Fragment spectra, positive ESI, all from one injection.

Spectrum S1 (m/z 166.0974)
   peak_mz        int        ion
   84.0445          3
   84.9598         26
  102.9702          6
  120.9807          2
  124.0869        100 C6H10N3+ (loss of C2H2O)
  125.0710         10 C6H9N2O+ (loss of C2H3N)
  125.0823          7
  125.0904          8
  149.0711          2
  166.0974         31 C8H12N3O+ precursor
ID: Likely formula C8H11N3O ([M+H]+, ion C8H12N3O+). Confidence 0.86. Observed at 10.1 min.
Possible structures for C8H11N3O [M+H]+ (probability): 0.08 N-(2,4-diaminophenyl)acetamide, CC(=O)Nc1ccc(N)cc1N; 0.05 CC(=O)Nc1cnc(C)nc1C (in silico); 0.03 N-(2,5-dimethylpyrimidin-4-yl)acetamide, CC(=O)Nc1nc(C)ncc1C (in silico); 0.84 something else

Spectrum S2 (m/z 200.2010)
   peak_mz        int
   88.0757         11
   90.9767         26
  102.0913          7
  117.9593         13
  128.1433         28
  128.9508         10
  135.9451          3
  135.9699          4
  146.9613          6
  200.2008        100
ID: Likely formula C12H25NO ([M+H]+, ion C12H26NO+). Observed at 10.1 min.

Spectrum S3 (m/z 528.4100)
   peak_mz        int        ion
   83.0858          9   C6H11+
   85.1014         39   C6H13+
   87.0444          7  C4H7O2+
   89.0598        100  C4H9O2+
  117.0909          7 C6H13O2+
  133.0858         80 C6H13O3+
  134.0890          9
  177.1122         31 C8H17O4+
  229.2166          7 C14H29O2+
  511.3847         22 C26H55O9+ (loss of NH3)
ID: [M+NH4]+ of C26H54O9; a weak lead is CCCCCCCCCCOCCOCCOCCOCCOCCOCCOCCOCCO or something close to it. Class: Organooxygen compounds. Confidence 0.69. Observed at 10.1 min.
Possible structures for C26H54O9 [M+NH4]+ (probability): 0.69 CCCCCCCCCCOCCOCCOCCOCCOCCOCCOCCOCCO; 0.31 something else

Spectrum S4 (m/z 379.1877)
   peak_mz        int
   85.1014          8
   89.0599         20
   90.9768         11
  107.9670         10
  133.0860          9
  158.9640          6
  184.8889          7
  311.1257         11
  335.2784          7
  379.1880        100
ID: Neutral losses: C5H8 to 311.1257. Observed at 10.2 min.

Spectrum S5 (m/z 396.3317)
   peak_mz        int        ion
   85.1013         30   C6H13+
   89.0597        100  C4H9O2+
  133.0858         65 C6H13O3+
  145.0424          5
  151.0958          4
  177.1119         19 C8H17O4+
  239.1484         36 C10H23O6+
  361.2830         16
  379.3105         83
  380.3097         15
ID: [M+NH4]+ of C20H42O6; a weak lead is 2-[2-[2-[2-(2-decoxyethoxy)ethoxy]ethoxy]ethoxy]ethanol, CCCCCCCCCCOCCOCCOCCOCCOCCO or something close to it. Class: Organooxygen compounds. Confidence 0.50. Observed at 10.2 min.
Possible structures for C20H42O6 [M+NH4]+ (probability): 0.35 2-[2-[2-[2-(2-decoxyethoxy)ethoxy]ethoxy]ethoxy]ethanol, CCCCCCCCCCOCCOCCOCCOCCOCCO; 0.11 CC(C)CCCCCCCOCCOCCOCCOCCOCCO; 0.05 CCCCCCC(C)CCOCCOCCOCCOCCOCCO; 0.05 CCCCC(C)CCCCOCCOCCOCCOCCOCCO; 0.05 CCCCCCCC(C)COCCOCCOCCOCCOCCO; 0.39 something else

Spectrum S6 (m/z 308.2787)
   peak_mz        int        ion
   85.1013         43   C6H13+
   89.0598         85
   90.9766          8
   99.1168          4
  107.0704          7 C4H11O3+
  133.0859         26
  151.0966        100 C6H15O4+
  152.0997          9
  291.2528         27 C16H35O4+ (loss of NH3)
  292.2553          6
ID: [M+NH4]+ of C16H34O4; a weak lead is 2-[2-(2-decoxyethoxy)ethoxy]ethanol, CCCCCCCCCCOCCOCCOCCO or something close to it. Class: Organooxygen compounds. Confidence 0.56. Observed at 10.2 min.
Possible structures for C16H34O4 [M+NH4]+ (probability): 0.56 2-[2-(2-decoxyethoxy)ethoxy]ethanol, CCCCCCCCCCOCCOCCOCCO; 0.11 2-[2-[2-(8-methylnonoxy)ethoxy]ethoxy]ethanol, CC(C)CCCCCCCOCCOCCOCCO; 0.33 something else

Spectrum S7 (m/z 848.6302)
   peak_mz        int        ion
   91.9256          3
   99.0804          8  C6H11O+
  101.0964          4
  115.0755         13 C6H11O2+
  117.0910        100 C6H13O2+
  118.0943          5
  157.1230          3
  175.1326         34 C9H19O3+
  233.1747         13 C12H25O4+
  447.3497          5
ID: [M+NH4]+ of C42H86O15, probably CC(O)COC(C)COC(C)COC(C)COC(C)COC(C)COC(C)COC(C)COC(C)COC(C)COC(C)COC(C)COC(C)COC(C)CO. Class: Organooxygen compounds. Confidence 0.78. Observed at 10.2 min.
Possible structures for C42H86O15 [M+NH4]+ (probability): 0.78 CC(O)COC(C)COC(C)COC(C)COC(C)COC(C)COC(C)COC(C)COC(C)COC(C)COC(C)COC(C)COC(C)COC(C)CO; 0.22 something else

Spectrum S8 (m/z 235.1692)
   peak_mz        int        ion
  123.0444          1  C7H7O2+
  177.0546          1
  179.1066         25 C11H15O2+ (loss of C4H8)
  180.1097          4
  235.1693        100 C15H23O2+ precursor
ID: [M+H]+ of C15H22O2, probably 3,5-Ditert-butyl-4-hydroxybenzaldehyde, CC(C)(C)c1cc(C=O)cc(C(C)(C)C)c1O. Confidence 0.82. Observed at 10.3 min.
Possible structures for C15H22O2 [M+H]+ (probability): 0.82 3,5-Ditert-butyl-4-hydroxybenzaldehyde, CC(C)(C)c1cc(C=O)cc(C(C)(C)C)c1O; 0.05 3,5-Di-tert-butylsalicylaldehyde, CC(C)(C)c1cc(C=O)c(O)c(C(C)(C)C)c1; 0.13 something else

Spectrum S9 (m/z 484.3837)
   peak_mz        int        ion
   85.1012          9   C6H13+
   89.0597        100  C4H9O2+
  133.0857         42 C6H13O3+
  177.1122         10 C8H17O4+
  229.2165          6 C14H29O2+
  235.0134          5
  327.2037          5 C14H31O8+
  411.7335          6
  443.0740          5
  467.3579         11 C24H51O8+ (loss of NH3)
ID: [M+NH4]+ of C24H50O8; a weak lead is CCCCCCCCCCOCCOCCOCCOCCOCCOCCOCCO or something close to it. Class: Organooxygen compounds. Confidence 0.63. Observed at 10.3 min.
Possible structures for C24H50O8 [M+NH4]+ (probability): 0.63 CCCCCCCCCCOCCOCCOCCOCCOCCOCCOCCO; 0.37 something else

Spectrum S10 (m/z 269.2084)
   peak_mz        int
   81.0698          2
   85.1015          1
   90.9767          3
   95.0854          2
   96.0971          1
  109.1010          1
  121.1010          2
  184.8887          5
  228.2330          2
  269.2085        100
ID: Ion formula probably C14H30NaO3+. This ion alone may not settle the call. Observed at 10.3 min.

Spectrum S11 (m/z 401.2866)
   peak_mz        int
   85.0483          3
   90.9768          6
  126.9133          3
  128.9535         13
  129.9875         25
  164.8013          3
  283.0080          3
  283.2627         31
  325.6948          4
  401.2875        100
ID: Ion formula probably C22H41O6+. This scan alone may not settle the call. Observed at 10.4 min.

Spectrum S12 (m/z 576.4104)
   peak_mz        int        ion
   87.0441         17  C4H7O2+
   89.0597        100  C4H9O2+
  121.0647         26   C8H9O+
  133.0859         70 C6H13O3+
  165.0908         16 C10H13O2+
  177.1122         19 C8H17O4+
  233.1903         23 C16H25O+
  277.2157         34 C18H29O2+
  447.2606         14 C22H39O9+
  559.3826         19 C30H55O9+ (loss of NH3)
ID: Tentatively Anapoe-X-114, CC(C)(C)CC(C)(C)c1ccc(OCCOCCOCCOCCOCCOCCOCCOCCO)cc1 (C30H54O9, [M+NH4]+). Confidence 0.52. Observed at 10.4 min.
Possible structures for C30H54O9 [M+NH4]+ (probability): 0.52 Anapoe-X-114, CC(C)(C)CC(C)(C)c1ccc(OCCOCCOCCOCCOCCOCCOCCOCCO)cc1; 0.11 CCCCCCCCc1ccc(OCCOCCOCCOCCOCCOCCOCCOCCO)cc1; 0.37 something else

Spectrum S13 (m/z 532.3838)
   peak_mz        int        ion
   89.0597        100
  121.0647         42   C8H9O+
  133.0858         77
  147.0802         14 C10H11O+
  165.0912         30 C10H13O2+
  177.1125         22
  233.1899         31 C16H25O+
  277.2156         36 C18H29O2+
  403.2318         26 C20H35O8+
  515.3572         26 C28H51O8+ (loss of NH3)
ID: [M+NH4]+ of C28H50O8, probably CC(C)(C)CC(C)(C)c1ccc(OCCOCCOCCOCCOCCOCCOCCO)cc1. Class: Benzene and substituted derivatives. Confidence 0.77. Observed at 10.4 min.
Possible structures for C28H50O8 [M+NH4]+ (probability): 0.77 CC(C)(C)CC(C)(C)c1ccc(OCCOCCOCCOCCOCCOCCOCCO)cc1; 0.23 something else

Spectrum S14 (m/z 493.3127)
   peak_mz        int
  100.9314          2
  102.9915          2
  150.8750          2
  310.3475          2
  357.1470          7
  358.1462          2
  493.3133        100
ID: Composition C26H46NaO7+; not identified further. This ion alone may not settle the call. Observed at 10.4 min.

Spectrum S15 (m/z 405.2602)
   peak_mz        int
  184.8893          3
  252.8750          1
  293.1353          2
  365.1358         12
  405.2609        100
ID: Ion formula probably C22H38NaO5+. This scan alone may not settle the call. Observed at 10.4 min.

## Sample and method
Mass spectrometer: Q Exactive
Run details: run type: blank; method: positive mode
Dataset: Marine DOM Hawaii K-Bay Survey
